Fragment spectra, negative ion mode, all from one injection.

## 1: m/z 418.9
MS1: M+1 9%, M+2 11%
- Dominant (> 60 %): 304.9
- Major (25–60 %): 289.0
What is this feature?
Reads as inorganic or metal-containing ion. This scan alone may not settle the call. Estimated probability 0.77. Elutes at 577 s. CE 35.

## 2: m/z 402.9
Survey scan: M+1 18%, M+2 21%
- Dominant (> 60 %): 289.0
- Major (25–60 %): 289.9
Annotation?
Reads as inorganic or metal-containing ion. This scan alone may not settle the call. Estimated probability 0.78. Elutes at 576 s. CE 35.

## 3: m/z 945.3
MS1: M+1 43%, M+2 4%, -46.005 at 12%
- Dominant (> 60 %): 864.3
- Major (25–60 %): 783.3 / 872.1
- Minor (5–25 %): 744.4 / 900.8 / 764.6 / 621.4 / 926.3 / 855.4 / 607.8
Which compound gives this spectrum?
Reads as multiply charged ion. Another ion of the same compound would help confirm this. Estimated probability 0.90. Elutes at 620 s. CE 35.

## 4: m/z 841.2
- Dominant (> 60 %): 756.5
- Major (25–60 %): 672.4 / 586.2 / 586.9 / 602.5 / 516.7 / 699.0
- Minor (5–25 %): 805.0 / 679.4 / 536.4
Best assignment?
Reads as multiply charged ion. Another ion of the same compound would help confirm this. Estimated probability 0.90. The spectrum may be mixed. Elutes at 634 s. CE 35.

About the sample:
Listed for the study as a whole: food metagenome, blank sample
MS platform: LTQ-FT (Thermo Fisher Scientific)
Sample: food: Honey; organism: food metagenome
Dataset: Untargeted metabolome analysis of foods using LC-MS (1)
